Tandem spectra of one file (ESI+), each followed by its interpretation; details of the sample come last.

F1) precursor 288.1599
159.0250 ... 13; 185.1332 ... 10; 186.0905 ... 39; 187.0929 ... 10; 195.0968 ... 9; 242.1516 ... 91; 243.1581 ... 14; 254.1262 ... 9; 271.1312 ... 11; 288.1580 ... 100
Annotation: Best ion formula, uncertain: C17H22NO3+. RT = 6.4 min.
Peaks: 186.0905 = C12H12NO+ | 242.1516 = C16H20NO+ loss of CH2O2 | 271.1312 = C17H19O3+ loss of NH3 | 288.1580 = C17H22NO3+ precursor

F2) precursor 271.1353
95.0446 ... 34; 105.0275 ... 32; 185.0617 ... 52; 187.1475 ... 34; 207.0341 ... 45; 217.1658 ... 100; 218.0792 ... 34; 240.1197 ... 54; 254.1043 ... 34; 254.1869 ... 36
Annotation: Unknown. RT = 6.4 min

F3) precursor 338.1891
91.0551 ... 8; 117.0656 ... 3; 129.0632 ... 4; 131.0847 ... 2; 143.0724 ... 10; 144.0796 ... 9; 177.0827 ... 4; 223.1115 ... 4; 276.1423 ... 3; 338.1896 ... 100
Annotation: Low-mass fragments fit 144.0796 C10H10N+, 131.0847 C10H11+. RT = 6.4 min

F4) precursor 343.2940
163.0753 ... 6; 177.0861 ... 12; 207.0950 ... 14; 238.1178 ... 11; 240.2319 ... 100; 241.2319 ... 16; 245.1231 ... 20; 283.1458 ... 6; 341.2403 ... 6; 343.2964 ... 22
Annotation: Best ion formula, uncertain: C19H39N2O3+. RT = 6.5 min

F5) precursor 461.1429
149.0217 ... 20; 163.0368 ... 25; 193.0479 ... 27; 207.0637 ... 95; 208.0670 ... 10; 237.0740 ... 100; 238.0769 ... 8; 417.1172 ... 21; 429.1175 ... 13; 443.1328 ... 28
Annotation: Best ion formula, uncertain: C23H25O10+. Another ion of the same compound would help confirm this. RT = 6.4 min.
Peaks: 149.0217 = C8H5O3+ | 163.0368 = C9H7O3+ | 193.0479 = C10H9O4+ | 207.0637 = C11H11O4+ | 237.0740 = C12H13O5+

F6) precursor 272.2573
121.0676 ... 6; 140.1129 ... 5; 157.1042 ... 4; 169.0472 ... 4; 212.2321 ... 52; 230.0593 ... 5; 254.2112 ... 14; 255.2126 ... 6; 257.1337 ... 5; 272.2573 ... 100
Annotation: Best ion formula, uncertain: C16H34NO2+. RT = 6.6 min

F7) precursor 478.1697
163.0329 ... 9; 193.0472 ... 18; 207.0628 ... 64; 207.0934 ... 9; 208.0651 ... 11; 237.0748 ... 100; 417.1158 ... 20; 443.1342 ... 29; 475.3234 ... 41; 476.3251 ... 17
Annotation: Best ion formula, uncertain: C23H28NO10+. RT = 6.4 min.
Peaks: 193.0472 = C10H9O4+ | 207.0628 = C11H11O4+ | 237.0748 = C12H13O5+ | 417.1158 = C21H21O9+ loss of C2H7NO

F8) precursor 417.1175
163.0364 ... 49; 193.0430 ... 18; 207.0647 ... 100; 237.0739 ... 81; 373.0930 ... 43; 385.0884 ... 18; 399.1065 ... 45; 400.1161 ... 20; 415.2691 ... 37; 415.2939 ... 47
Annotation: Ion formula C21H21O9+; adduct and structure open. RT = 6.6 min

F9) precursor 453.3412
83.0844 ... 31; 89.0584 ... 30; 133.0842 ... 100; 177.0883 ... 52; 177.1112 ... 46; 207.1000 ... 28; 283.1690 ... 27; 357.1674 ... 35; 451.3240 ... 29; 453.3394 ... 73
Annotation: Ion C23H49O8+, likely [M+H]+ of C23H48O8; structure open. RT = 6.4 min

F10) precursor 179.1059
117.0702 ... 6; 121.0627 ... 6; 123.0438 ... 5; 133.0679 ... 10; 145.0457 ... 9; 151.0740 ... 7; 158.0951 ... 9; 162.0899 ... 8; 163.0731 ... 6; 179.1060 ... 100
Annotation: Best ion formula, uncertain: C11H15O2+. RT = 6.3 min

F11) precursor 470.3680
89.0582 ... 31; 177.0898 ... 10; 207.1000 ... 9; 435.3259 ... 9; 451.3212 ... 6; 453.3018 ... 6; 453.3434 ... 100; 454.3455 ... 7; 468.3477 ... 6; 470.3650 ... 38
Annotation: Best ion formula, uncertain: C23H52NO8+. Another ion of the same compound would help confirm this. RT = 6.4 min

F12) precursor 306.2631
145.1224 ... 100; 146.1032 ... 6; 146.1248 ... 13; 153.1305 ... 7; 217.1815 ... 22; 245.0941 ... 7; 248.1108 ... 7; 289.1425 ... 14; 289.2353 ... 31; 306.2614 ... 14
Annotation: Best ion formula, uncertain: C16H36NO4+. RT = 6.5 min

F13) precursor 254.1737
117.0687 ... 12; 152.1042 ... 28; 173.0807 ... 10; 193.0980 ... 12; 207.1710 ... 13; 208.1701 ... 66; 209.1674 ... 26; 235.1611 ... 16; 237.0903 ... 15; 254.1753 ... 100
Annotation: Unknown. RT = 6.4 min

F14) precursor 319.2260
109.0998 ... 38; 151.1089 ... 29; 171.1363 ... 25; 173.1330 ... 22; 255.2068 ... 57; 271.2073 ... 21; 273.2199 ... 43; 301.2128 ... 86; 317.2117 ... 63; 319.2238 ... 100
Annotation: Ion formula C20H31O3+; adduct and structure open. This scan alone may not settle the call. RT = 6.6 min

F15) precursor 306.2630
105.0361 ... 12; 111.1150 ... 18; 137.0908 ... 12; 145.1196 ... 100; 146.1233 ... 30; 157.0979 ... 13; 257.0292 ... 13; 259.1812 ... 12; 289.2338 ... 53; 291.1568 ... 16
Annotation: Best ion formula, uncertain: C16H36NO4+. Much of the strong signal is not assigned to this ion. RT = 6.5 min

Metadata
Source given for the study: Sediment community
Instrument: maXis
Material: sediment extract
Method: maXis
Extract: ethyl acetate
Title: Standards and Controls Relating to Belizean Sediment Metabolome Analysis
Keywords: Sediment metabolome
